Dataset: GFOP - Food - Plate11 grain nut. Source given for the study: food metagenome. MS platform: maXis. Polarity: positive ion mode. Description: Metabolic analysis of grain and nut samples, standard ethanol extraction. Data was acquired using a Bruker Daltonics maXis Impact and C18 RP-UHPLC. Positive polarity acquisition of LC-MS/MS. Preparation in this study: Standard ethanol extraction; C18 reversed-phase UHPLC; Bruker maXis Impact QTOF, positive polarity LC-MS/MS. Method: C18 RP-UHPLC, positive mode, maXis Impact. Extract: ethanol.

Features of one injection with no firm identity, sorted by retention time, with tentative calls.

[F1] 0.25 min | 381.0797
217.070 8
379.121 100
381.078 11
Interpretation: Tentative composition C15H18NaO10+. This scan alone may not settle the call. Some main peaks are unassigned, so the spectrum may be mixed.

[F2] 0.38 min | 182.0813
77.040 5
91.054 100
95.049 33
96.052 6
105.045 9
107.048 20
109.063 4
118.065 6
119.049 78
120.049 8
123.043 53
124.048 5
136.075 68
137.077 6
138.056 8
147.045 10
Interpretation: C9H12NO3+; most likely C9H11NO3 as [M+H]+. No structure assigned. This scan alone may not settle the call. Estimated probability 0.78.
Fragment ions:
- 91.054 C7H7+ (loss of C2H5NO3)
- 95.049 C6H7O+ (loss of C3H5NO2)
- 118.065 C8H8N+ (loss of CH2O2 + H2O)
- 119.049 C8H7O+ (loss of CH5NO2)
- 123.043 C7H7O2+ (loss of C2H5NO)
- 136.075 C8H10NO+ (loss of CH2O2)
- 138.056 C7H8NO2+ (loss of C2H4O)
- 147.045 C9H7O2+ (loss of H2O + NH3)

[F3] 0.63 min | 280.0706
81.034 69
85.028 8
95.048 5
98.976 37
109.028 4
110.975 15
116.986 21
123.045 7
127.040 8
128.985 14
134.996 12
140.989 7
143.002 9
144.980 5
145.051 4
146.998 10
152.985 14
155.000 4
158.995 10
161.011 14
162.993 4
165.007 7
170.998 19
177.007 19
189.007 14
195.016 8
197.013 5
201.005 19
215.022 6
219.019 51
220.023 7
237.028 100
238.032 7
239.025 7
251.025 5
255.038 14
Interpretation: Reads as metal adduct ion. Estimated probability 0.58.

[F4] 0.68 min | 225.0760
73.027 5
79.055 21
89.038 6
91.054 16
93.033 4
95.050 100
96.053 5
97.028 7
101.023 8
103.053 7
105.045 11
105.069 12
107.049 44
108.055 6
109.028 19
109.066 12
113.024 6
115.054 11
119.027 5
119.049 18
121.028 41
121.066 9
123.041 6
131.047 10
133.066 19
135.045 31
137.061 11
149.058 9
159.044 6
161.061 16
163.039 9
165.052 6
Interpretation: C11H13O5+; most likely C11H12O5 as [M+H]+. No structure assigned. Estimated probability 0.75.
Fragment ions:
- 79.055 C6H7+ (loss of C5H6O5)
- 89.038 C7H5+ (loss of C4H8O5)
- 91.054 C7H7+ (loss of C4H6O5)
- 93.033 C6H5O+ (loss of C5H8O4)
- 95.050 C6H7O+ (loss of C5H6O4)
- 97.028 C5H5O2+ (loss of C6H8O3)
- 101.023 C4H5O3+ (loss of C7H8O2)
- 105.069 C8H9+ (loss of C3H4O5)
- 107.049 C7H7O+ (loss of C4H6O4)
- 109.028 C6H5O2+ (loss of C5H8O3)
- 113.024 C5H5O3+ (loss of C6H8O2)
- 115.054 C9H7+ (loss of C2H6O5)
- 119.049 C8H7O+ (loss of C3H6O4)
- 121.028 C7H5O2+ (loss of C4H8O3)
- 135.045 C8H7O2+ (loss of C3H6O3)
- 159.044 C10H7O2+ (loss of CH6O3)
- 161.061 C10H9O2+ (loss of CH2O2 + H2O)
- 163.039 C9H7O3+ (loss of C2H6O2)

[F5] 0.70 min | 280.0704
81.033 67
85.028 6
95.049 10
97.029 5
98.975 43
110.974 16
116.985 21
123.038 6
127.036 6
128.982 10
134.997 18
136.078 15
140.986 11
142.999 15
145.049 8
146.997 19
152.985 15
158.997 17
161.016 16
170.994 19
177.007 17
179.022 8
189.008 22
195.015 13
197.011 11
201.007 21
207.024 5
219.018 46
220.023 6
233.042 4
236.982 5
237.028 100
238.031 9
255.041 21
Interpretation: Reads as metal adduct ion. Estimated probability 0.58.

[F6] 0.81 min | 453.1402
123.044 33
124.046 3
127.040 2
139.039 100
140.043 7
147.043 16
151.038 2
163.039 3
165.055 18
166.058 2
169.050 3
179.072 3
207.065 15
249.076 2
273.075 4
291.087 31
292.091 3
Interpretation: Tentatively Catechin 7-O-glucopyranoside, OCC1OC(Oc2cc(O)c3c(c2)OC(c2ccc(O)c(O)c2)C(O)C3)C(O)C(O)C1O or a related isomer (C21H24O11, [M+H]+). Class: Flavonoids. Estimated probability 0.53.
Fragment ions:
- 123.044 C7H7O2+
- 139.039 C7H7O3+
- 147.043 C9H7O2+
- 165.055 C9H9O3+
- 207.065 C11H11O4+
- 291.087 C15H15O6+ (loss of C6H10O5)
Candidates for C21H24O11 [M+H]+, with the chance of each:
- Catechin 7-O-glucopyranoside, OCC1OC(Oc2cc(O)c3c(c2)OC(c2ccc(O)c(O)c2)C(O)C3)C(O)C(O)C1O, p=0.48
- Catechin-5-O-glucoside, OCC1OC(Oc2cc(O)cc3c2CC(O)C(c2ccc(O)c(O)c2)O3)C(O)C(O)C1O, p=0.17
- Catechin 4'-O-glucopyranoside, OCC1OC(Oc2ccc(C3Oc4cc(O)cc(O)c4CC3O)cc2O)C(O)C(O)C1O, p=0.07
- Catechin 3'-glucoside, OCC1OC(Oc2cc(C3Oc4cc(O)cc(O)c4CC3O)ccc2O)C(O)C(O)C1O, p=0.05
- other, p=0.23

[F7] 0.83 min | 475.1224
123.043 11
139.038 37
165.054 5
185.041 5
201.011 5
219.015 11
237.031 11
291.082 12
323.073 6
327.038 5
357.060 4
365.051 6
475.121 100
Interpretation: Tentatively Catechin 7-O-glucopyranoside, OCC1OC(Oc2cc(O)c3c(c2)OC(c2ccc(O)c(O)c2)C(O)C3)C(O)C(O)C1O or a related isomer (C21H24O11, [M+Na]+). Estimated probability 0.52.
Fragment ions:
- 123.043 C7H7O2+
- 139.038 C7H7O3+
- 165.054 C9H9O3+
- 185.041 C6H10NaO5+
- 219.015 C7H7O8+
- 323.073 C13H16NaO8+ (loss of C8H8O3)
- 357.060 C18H13O8+ (loss of C3H11NaO3)
- 365.051 C16H13O10+ (loss of C5H11NaO)
- 475.121 C21H24NaO11+ precursor
Candidates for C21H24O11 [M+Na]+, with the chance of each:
- Catechin 7-O-glucopyranoside, OCC1OC(Oc2cc(O)c3c(c2)OC(c2ccc(O)c(O)c2)C(O)C3)C(O)C(O)C1O, p=0.31
- Catechin-5-O-glucoside, OCC1OC(Oc2cc(O)cc3c2CC(O)C(c2ccc(O)c(O)c2)O3)C(O)C(O)C1O, p=0.14
- Catechin 3-O-glucose, OCC1OC(OC2Cc3c(O)cc(O)cc3OC2c2ccc(O)c(O)c2)C(O)C(O)C1O, p=0.07
- other, p=0.48

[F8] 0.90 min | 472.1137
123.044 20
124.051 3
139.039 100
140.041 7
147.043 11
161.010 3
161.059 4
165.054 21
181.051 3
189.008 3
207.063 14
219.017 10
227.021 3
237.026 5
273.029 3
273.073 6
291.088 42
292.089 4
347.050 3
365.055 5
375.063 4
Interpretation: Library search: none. No formula scored well. Fragments with one fitting formula: 139.039 C7H7O3+, 123.044 C7H7O2+.
